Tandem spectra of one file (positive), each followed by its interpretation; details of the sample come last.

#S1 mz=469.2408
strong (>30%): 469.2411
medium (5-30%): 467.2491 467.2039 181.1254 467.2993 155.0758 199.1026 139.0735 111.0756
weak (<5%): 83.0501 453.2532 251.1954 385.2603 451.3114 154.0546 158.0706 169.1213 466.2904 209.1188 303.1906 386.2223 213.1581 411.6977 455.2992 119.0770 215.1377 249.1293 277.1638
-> Best ion formula, uncertain: C23H34N4NaO5+. This ion alone may not settle the call. Observed at 4.4 min.

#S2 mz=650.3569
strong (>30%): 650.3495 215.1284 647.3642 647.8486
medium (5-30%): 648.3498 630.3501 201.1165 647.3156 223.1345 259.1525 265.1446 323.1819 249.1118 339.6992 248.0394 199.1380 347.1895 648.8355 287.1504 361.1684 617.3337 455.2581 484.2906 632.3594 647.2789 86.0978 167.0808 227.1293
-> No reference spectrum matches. No confident formula. Mass differences fit HF to 630.3501. Observed at 4.5 min.

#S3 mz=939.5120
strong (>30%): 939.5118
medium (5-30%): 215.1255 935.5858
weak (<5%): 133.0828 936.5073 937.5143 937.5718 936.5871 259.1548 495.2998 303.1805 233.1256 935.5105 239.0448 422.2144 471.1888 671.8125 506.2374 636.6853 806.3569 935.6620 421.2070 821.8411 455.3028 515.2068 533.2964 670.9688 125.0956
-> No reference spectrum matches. No confident formula. Fragments with one fitting formula: 125.0956 C8H13O+. Observed at 4.5 min.

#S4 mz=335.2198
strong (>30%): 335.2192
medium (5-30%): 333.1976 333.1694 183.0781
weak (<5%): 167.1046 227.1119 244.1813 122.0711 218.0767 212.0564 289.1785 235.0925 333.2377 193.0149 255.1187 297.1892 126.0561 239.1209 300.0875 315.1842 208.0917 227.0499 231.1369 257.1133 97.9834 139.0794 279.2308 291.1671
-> Best ion formula, uncertain: C18H32NaO4+. This scan alone may not settle the call. Observed at 4.5 min.

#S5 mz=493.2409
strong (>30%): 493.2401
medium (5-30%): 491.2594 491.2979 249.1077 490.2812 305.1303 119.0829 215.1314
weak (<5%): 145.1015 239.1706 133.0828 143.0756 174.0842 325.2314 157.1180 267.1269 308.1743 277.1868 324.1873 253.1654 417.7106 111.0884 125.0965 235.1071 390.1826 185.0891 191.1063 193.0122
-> Best ion formula, uncertain: C24H38NaO9+. This ion alone may not settle the call. Observed at 4.5 min.

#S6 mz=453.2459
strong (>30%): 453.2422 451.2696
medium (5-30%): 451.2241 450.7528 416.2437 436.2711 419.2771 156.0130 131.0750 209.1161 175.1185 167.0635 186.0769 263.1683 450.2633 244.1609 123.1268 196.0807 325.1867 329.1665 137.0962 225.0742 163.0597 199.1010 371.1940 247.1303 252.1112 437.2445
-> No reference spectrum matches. No confident formula. Fragments with one fitting formula: 163.0597 C6H11O5+, 137.0962 C9H13O+. Possible markers: 163.0597 (hexose oxonium). Observed at 4.5 min.

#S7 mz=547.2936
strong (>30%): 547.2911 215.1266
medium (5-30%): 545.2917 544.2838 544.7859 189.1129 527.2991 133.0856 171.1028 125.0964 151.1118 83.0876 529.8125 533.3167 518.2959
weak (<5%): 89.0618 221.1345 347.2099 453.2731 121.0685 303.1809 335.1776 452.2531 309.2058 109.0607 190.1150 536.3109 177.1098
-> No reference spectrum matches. No confident formula. Fragments with one fitting formula: 151.1118 C10H15O+, 133.0856 C6H13O3+, 125.0964 C8H13O+. Possible markers: 133.0856 (polyethylene glycol unit). Observed at 4.6 min.

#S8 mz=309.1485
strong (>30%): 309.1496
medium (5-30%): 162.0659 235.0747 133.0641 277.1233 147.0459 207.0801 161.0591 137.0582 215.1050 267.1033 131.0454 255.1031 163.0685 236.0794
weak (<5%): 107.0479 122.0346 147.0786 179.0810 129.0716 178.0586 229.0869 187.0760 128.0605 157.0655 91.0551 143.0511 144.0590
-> Ion formula C20H21O3+; adduct and structure open. This scan alone may not settle the call. Observed at 4.6 min.

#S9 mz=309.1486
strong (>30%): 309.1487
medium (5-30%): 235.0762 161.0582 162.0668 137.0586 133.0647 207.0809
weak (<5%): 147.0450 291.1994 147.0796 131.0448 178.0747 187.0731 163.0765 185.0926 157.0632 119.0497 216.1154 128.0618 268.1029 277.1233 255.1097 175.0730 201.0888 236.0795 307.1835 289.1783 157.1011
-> Ion formula C20H21O3+; adduct and structure open. This scan alone may not settle the call. Observed at 4.6 min.

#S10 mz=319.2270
strong (>30%): 273.2213 255.2100 301.2149 319.2226
medium (5-30%): 133.0971 263.1675 151.1172 123.1190 199.1443 317.2109 217.1253 153.0901 171.1141 179.1059 109.1002 159.0087 291.1465 302.2158 227.0567 276.1305 234.0749 147.1145 205.1165 255.2414 265.2277 124.1181 173.1318 302.1693
-> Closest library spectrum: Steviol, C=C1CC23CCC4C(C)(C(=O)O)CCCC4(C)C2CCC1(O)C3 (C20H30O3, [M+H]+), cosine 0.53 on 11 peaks; too weak to name it. Tentative formulas, best first: C20H31O3+ (28% of fragment height). Assuming C20H31O3+: fragments: 301.2149 C20H29O2+, 273.2213 C19H29O+, 255.2100 C19H27+, 179.1059 C11H15O2+, 173.1318 C13H17+, 153.0901 C9H13O2+, 109.1002 C8H13+. Mass differences fit CH2O2 to 273.2213, CH2O2 + H2O to 255.2100. Observed at 4.6 min.

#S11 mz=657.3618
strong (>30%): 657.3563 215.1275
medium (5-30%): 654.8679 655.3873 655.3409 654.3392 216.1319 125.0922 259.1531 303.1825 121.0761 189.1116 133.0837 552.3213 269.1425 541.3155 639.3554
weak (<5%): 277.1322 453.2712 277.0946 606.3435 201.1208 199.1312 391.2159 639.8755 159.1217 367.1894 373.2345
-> Best ion formula, uncertain: C35H54NaO10+. This scan alone may not settle the call. Observed at 4.6 min.

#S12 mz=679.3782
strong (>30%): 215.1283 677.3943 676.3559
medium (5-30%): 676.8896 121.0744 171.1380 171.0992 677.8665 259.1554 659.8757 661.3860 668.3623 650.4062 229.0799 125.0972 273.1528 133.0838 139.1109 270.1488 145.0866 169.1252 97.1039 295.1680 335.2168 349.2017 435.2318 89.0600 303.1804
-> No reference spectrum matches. No confident formula. Fragments with one fitting formula: 171.1380 C10H19O2+, 89.0600 C4H9O2+. Observed at 4.6 min.

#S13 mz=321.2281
strong (>30%): 171.1371 [C10H19O2+]
medium (5-30%): 319.1875 319.2244 172.1462 267.0572 163.0703 319.3075 263.1620 131.0913 180.0618 272.1139 97.0993 189.1160 306.0188 255.1755 223.0434 93.0696 [C7H9+] 203.1057 217.0712 151.0714 199.2070
weak (<5%): 143.0062 165.0916 [C10H13O2+] 219.0329 226.1007 113.0931 153.1282 292.1698
-> Best ion formula, uncertain: C16H33O6+. This scan alone may not settle the call. Observed at 4.7 min.
Possible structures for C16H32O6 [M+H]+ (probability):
- 2-[2-[2-(2-hydroxyethoxy)ethoxy]ethoxy]ethyl octanoate, CCCCCCCC(=O)OCCOCCOCCOCCO, p=0.13
- CCCCC(CC)C(=O)OCCOCCOCCOCCO, p=0.04
- something else, p=0.83

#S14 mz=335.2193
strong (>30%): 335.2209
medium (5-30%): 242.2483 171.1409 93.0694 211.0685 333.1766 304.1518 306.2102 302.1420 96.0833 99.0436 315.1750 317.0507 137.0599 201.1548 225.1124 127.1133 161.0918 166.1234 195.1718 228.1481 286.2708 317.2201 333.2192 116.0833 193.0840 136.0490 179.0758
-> Best ion formula, uncertain: C18H32NaO4+. This scan alone may not settle the call. Observed at 4.7 min.

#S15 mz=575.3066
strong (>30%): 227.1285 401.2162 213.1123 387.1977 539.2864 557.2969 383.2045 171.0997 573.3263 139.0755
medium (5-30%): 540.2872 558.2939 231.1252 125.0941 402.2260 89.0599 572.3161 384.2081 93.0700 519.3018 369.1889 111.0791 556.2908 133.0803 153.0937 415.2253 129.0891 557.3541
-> Best ion formula, uncertain: C28H47O12+. Observed at 4.7 min.

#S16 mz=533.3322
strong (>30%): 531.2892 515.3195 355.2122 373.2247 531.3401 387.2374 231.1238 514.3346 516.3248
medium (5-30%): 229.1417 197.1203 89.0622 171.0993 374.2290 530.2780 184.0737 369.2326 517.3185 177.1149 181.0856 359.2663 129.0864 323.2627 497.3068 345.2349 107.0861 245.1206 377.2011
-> Best ion formula, uncertain: C27H49O10+. This scan alone may not settle the call. Observed at 4.7 min.

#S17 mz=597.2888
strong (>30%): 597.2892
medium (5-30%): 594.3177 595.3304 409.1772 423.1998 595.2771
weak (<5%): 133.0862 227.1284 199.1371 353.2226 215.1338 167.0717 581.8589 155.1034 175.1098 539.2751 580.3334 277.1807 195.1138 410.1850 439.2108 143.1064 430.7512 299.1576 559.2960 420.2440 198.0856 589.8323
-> Best ion formula, uncertain: C28H46NaO12+. This scan alone may not settle the call. Observed at 4.7 min.

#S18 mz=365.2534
strong (>30%): 171.1383 [C10H19O2+]
medium (5-30%): 172.1429 178.1157 296.1720 227.0932
weak (<5%): 89.0620 186.0925 240.0598 322.1755 346.2117 228.0613 249.1423 133.0762 161.1335 233.1130 348.2508 127.0737 195.1208 313.0935 202.1010 207.1312 363.1680 99.0509 158.9961 186.1403 285.1216 221.1027 149.0906
-> Best ion formula, uncertain: C18H37O7+. Observed at 4.7 min.

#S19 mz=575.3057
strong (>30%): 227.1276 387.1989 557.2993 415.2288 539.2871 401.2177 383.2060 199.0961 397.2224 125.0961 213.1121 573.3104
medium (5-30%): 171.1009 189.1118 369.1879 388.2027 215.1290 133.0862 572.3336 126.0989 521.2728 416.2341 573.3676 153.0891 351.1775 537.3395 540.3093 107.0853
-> Best ion formula, uncertain: C28H47O12+. Observed at 4.7 min.
